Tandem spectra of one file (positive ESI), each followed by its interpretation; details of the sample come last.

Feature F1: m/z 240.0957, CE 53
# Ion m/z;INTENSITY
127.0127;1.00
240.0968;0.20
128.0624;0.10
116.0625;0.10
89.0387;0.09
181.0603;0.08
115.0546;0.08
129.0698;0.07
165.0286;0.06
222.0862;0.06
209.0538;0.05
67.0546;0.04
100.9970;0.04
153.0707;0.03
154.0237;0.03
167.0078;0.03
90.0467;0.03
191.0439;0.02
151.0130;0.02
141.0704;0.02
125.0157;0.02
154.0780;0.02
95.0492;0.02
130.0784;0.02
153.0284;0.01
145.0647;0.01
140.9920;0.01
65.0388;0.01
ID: The ion is C13H17ClNO+. What was isolated is the M+2 isotope of that ion. Observed at 14.4 min.

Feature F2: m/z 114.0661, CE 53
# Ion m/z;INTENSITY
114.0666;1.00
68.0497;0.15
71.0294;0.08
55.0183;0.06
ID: The ion is C4H8N3O+. Observed at 14.4 min.

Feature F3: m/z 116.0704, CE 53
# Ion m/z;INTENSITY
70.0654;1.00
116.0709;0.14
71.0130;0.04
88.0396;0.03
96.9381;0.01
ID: Likely formula C5H9NO2 ([M+H]+, ion C5H10NO2+). Likely class: Carboxylic acids and derivatives. Observed at 14.3 min.
Peak assignments: 70.0654: C4H8N+ (CH2O2 lost); 116.0709: C5H10NO2+ precursor
Possible structures for C5H9NO2 [M+H]+ (probability): Proline, O=C(O)C1CCCN1, p=34%; something else, p=66%

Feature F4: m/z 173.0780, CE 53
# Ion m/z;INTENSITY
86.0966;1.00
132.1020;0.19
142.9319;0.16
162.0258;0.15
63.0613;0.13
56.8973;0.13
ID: No annotation. Observed at 14.3 min.

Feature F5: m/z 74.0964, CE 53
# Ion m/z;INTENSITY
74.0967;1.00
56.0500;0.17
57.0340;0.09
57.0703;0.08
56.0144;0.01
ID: Ion formula probably C4H12N+. Observed at 14.4 min.

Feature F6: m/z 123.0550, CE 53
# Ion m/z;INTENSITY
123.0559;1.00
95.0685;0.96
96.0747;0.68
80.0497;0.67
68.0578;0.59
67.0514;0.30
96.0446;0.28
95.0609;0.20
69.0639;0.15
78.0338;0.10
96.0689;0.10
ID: The ion is C6H7N2O+. The spectrum may be mixed. Observed at 14.3 min.

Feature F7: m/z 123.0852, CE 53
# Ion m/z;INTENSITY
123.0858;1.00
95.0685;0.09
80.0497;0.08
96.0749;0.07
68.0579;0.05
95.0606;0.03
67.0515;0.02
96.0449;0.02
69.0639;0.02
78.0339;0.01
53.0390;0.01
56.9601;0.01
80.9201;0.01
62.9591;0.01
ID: Precursor loses HCN to 96.0749. Observed at 14.4 min.

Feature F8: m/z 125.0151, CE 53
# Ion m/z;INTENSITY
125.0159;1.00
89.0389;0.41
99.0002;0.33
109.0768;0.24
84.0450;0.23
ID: Ion formula probably C7H6Cl+. This scan alone may not settle the call. Observed at 14.4 min.
Peak assignments: 89.0389: C7H5+ (HCl lost); 99.0002: C5H4Cl+ (C2H2 lost); 125.0159: C7H6Cl+ precursor

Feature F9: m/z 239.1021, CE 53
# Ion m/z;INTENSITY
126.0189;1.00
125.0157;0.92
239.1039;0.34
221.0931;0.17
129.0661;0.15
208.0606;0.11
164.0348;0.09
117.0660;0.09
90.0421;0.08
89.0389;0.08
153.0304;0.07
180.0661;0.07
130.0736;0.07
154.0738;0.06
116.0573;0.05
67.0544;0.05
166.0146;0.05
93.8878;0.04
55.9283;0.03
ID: The ion is C13H17ClNO+. What was isolated is the M+1 isotope of that ion. Observed at 14.5 min.

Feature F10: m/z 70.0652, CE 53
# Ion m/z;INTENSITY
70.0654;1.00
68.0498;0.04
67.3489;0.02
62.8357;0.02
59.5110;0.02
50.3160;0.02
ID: The ion is C4H8N+. May be an in-source fragment. Observed at 14.4 min.

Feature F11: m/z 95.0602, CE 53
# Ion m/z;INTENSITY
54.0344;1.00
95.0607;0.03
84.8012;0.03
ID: The ion is C5H7N2+. This scan alone may not settle the call. Observed at 14.3 min.
Peak assignments: 54.0344: C3H4N+ (C2H3N lost); 95.0607: C5H7N2+ precursor

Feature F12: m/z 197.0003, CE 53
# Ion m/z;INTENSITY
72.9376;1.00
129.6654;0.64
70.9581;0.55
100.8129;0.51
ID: Likely inorganic or metal-containing ion. This scan alone may not settle the call. Observed at 14.3 min.

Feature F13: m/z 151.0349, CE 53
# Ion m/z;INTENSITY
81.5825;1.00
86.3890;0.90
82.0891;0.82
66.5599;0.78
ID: Likely magnesium adduct ion: MgC5H7N2O2+. This scan alone may not settle the call. Observed at 14.3 min.

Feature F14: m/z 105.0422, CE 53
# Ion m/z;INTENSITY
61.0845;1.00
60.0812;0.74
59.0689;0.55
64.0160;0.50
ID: Ion formula probably C4H6N2Na+. This ion alone may not settle the call. Observed at 14.5 min.

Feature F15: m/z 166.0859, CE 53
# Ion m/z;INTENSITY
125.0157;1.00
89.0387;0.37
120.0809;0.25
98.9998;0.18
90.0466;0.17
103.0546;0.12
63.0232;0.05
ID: The ion is C9H12NO2+. Much of the strong signal is not assigned to this ion. The spectrum may be mixed. Observed at 14.3 min.

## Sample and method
Sample origin: Rattus norvegicus
Instrument: Thermo Q Exactive Orbitrap
Preparation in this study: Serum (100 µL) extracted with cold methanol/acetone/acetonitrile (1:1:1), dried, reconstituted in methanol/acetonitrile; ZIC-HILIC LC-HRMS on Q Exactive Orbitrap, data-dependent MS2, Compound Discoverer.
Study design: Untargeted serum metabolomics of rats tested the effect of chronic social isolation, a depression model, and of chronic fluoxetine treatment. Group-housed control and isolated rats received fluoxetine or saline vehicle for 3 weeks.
Health: control (group housed)
Treatment: fluoxetine
Dose: 15 mg/kg/day
Material: serum
Time: 3 weeks treatment
Dataset: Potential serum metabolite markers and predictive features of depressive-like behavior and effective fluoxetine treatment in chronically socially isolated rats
